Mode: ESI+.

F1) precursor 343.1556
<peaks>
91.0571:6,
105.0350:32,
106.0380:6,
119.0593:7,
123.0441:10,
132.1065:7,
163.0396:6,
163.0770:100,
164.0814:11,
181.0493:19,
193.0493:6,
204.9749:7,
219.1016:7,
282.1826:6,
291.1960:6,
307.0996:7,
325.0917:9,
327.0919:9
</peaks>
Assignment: The ion is C20H23O5+. Much of the strong signal is not assigned to this ion. Elutes at 2.0 min.

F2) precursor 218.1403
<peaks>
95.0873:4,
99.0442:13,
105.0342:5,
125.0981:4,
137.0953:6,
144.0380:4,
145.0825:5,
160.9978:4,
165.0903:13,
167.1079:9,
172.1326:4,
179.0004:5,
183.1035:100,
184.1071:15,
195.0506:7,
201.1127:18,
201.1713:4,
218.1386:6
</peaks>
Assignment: The ion is C10H20NO4+. A better scan would help confirm this. Elutes at 1.8 min.

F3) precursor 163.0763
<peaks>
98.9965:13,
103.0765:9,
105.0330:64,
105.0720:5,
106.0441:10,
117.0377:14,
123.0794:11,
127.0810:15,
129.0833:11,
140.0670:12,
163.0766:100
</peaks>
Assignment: Tentative formulas, best first: C10H11O2+ (29% of fragment height). Elutes at 2.1 min.

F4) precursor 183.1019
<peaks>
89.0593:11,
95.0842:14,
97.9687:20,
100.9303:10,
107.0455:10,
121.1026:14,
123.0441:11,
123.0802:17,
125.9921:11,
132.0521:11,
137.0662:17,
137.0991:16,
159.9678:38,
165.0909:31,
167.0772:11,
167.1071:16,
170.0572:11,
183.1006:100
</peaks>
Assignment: Likely formula C10H14O3 ([M+H]+, ion C10H15O3+). Elutes at 1.6 min.

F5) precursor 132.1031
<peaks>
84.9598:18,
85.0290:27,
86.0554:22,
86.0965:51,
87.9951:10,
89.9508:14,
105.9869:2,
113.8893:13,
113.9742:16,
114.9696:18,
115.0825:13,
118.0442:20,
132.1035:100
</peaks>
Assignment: Losses from the precursor: CH2O2 to 86.0965. By mass alone: 86.0965 C5H12N+. Possible markers: 86.0965 (leucine or isoleucine immonium). Elutes at 1.6 min.

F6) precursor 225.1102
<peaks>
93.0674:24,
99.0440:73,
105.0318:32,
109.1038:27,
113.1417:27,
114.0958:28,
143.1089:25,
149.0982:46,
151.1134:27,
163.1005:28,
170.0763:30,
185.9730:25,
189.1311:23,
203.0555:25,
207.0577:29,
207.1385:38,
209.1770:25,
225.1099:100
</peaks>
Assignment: Tentative composition C10H18NaO4+. The call may need more than this one scan. Much of the strong signal is not assigned to this ion. Elutes at 1.5 min.

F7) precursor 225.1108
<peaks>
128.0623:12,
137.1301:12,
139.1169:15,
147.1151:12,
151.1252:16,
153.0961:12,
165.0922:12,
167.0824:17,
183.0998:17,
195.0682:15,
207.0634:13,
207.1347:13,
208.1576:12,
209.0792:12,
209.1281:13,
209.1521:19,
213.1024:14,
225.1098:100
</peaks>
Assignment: Tentative composition C12H17O4+. The call may need more than this one scan. Much of the strong signal is not assigned to this ion. Elutes at 1.7 min.

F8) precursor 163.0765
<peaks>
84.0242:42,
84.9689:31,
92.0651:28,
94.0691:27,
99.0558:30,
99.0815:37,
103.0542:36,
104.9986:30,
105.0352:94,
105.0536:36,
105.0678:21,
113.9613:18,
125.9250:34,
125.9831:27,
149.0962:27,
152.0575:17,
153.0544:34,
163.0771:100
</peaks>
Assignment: Losses from the precursor: C2H4O2 to 103.0542. By mass alone: 103.0542 C8H7+. Elutes at 1.5 min.

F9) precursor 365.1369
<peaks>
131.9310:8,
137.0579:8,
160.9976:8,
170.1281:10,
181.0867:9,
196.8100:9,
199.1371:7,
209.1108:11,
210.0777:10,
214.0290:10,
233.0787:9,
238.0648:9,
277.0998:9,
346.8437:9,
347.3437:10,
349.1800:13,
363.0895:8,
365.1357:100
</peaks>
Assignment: Tentative composition C20H22NaO5+. This ion alone may not settle the call. Elutes at 1.5 min.

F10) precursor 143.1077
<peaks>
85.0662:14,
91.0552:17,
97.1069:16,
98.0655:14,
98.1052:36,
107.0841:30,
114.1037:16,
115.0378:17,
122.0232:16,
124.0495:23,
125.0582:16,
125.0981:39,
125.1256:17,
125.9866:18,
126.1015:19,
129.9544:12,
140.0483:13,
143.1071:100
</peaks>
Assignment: The ion is C8H15O2+. A better scan would help confirm this. Much of the strong signal is not assigned to this ion. Elutes at 1.8 min.

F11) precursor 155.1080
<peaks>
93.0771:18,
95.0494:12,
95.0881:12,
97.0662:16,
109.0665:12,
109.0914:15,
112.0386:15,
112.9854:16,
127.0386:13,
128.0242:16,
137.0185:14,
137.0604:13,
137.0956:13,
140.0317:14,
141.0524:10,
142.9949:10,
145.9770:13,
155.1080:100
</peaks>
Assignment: Losses from the precursor: H2O to 137.0956, C2H6O to 109.0665. By mass alone: 95.0494 C6H7O+. Elutes at 1.8 min.

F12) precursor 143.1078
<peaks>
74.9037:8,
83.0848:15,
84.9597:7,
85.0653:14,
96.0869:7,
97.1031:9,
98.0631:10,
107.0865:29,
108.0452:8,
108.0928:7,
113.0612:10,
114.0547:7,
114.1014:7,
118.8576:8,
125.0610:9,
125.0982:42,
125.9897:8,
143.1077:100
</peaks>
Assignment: Losses from the precursor: 2 H2O to 107.0865. By mass alone: 85.0653 C5H9O+, 83.0848 C6H11+. Elutes at 1.5 min.

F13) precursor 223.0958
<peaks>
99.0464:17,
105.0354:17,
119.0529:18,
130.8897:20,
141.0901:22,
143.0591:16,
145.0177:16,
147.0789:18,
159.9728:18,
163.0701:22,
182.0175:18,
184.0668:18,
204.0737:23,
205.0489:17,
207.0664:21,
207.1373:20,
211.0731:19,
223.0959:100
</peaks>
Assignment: By mass alone: 143.0591 C9H7N2+. Elutes at 2.0 min.

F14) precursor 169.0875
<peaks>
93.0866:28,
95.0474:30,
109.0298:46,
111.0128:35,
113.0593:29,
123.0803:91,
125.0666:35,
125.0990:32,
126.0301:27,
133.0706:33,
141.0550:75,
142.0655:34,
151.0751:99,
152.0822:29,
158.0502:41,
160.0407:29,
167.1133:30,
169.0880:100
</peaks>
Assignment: Losses from the precursor: H2O to 151.0751, C2H4 to 141.0550, CH2O2 to 123.0803. By mass alone: 142.0655 C10H8N+, 141.0550 C7H9O3+, 123.0803 C8H11O+. Elutes at 1.8 min.

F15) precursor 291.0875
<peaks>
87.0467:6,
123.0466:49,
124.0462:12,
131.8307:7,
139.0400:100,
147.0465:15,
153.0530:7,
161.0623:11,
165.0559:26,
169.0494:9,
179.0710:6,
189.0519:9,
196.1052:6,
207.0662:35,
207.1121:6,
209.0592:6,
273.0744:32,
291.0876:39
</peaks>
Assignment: The ion is C15H15O6+. A better scan would help confirm this. Elutes at 2.0 min.

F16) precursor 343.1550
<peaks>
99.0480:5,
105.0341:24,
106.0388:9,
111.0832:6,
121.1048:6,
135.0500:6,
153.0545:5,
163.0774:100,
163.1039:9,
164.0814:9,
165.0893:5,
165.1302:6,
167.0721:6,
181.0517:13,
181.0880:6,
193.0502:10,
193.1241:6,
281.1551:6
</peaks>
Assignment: The ion is C20H23O5+. Much of the strong signal is not assigned to this ion. Elutes at 2.0 min.

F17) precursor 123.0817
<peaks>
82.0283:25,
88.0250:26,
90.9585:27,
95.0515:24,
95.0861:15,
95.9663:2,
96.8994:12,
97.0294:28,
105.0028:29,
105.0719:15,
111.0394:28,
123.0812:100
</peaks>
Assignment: Losses from the precursor: CO to 95.0861. By mass alone: 95.0861 C7H11+. Elutes at 1.9 min.

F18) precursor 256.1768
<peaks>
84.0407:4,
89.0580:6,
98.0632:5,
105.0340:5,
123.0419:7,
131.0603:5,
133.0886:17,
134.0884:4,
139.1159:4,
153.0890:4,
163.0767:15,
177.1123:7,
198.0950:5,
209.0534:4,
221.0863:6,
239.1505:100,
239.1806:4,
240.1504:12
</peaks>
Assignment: Unknown. Elutes at 1.5 min.

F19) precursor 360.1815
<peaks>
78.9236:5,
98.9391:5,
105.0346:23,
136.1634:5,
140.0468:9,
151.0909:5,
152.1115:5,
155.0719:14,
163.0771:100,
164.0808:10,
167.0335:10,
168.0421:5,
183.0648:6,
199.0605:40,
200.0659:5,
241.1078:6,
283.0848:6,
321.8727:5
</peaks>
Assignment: Tentative composition C20H26NO5+. Much of the strong signal is not assigned to this ion. Elutes at 1.4 min.

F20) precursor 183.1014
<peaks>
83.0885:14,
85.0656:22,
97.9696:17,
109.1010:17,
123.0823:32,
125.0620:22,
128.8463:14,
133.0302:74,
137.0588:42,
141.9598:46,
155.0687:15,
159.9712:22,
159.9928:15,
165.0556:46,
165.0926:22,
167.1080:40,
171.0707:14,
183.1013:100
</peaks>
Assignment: Tentative composition C10H15O3+. Much of the strong signal is not assigned to this ion. Elutes at 1.7 min.

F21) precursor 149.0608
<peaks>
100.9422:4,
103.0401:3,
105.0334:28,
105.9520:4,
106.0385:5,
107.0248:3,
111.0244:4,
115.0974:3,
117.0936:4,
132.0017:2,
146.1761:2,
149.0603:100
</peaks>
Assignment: Likely formula C9H8O2 ([M+H]+, ion C9H9O2+). A better scan would help confirm this. Elutes at 1.9 min.
Ranked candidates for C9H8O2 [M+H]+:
- Vinyl benzoate, C=COC(=O)c1ccccc1 33%
- [6-(2-hydroxyethenyl)cyclohexa-2,4-dien-1-ylidene]methanone, O=C=C1C=CC=CC1C=CO 6%
- other 61%
Peak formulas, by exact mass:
- 149.0603: C9H9O2+ precursor
- 105.0334: C7H5O+

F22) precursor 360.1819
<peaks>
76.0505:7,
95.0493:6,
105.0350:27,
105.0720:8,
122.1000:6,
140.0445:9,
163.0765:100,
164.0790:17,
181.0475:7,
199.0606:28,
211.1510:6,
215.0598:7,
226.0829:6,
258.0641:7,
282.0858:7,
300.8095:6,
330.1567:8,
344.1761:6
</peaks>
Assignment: Tentative composition C20H26NO5+. Elutes at 1.5 min.

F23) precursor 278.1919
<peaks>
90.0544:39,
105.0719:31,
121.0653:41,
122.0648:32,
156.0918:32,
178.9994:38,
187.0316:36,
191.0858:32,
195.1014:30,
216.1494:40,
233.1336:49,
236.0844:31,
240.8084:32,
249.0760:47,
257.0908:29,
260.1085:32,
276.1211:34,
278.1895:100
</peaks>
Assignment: Tentative composition C20H24N+. A better scan would help confirm this. Much of the strong signal is not assigned to this ion. Elutes at 1.7 min.

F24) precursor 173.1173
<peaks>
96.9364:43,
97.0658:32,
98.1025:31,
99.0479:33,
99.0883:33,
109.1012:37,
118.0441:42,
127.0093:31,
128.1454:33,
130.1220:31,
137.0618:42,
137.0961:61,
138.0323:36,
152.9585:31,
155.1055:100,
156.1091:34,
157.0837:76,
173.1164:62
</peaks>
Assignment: The ion is C9H17O3+. Much of the strong signal is not assigned to this ion. Elutes at 1.7 min.

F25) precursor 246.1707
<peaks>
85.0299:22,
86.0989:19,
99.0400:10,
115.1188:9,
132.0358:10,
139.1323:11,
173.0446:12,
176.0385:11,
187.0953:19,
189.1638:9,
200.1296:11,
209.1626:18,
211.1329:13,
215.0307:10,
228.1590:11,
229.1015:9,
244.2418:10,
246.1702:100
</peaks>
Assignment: Tentative composition C12H24NO4+. Elutes at 1.9 min.

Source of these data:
Species: Homo sapiens
Instrument: maXis
Preparation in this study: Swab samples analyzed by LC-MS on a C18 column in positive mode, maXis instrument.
This injection: material: skin swab, hand; method: C18 column, positive mode, maXis
Dataset: Surferbiome London
MassIVE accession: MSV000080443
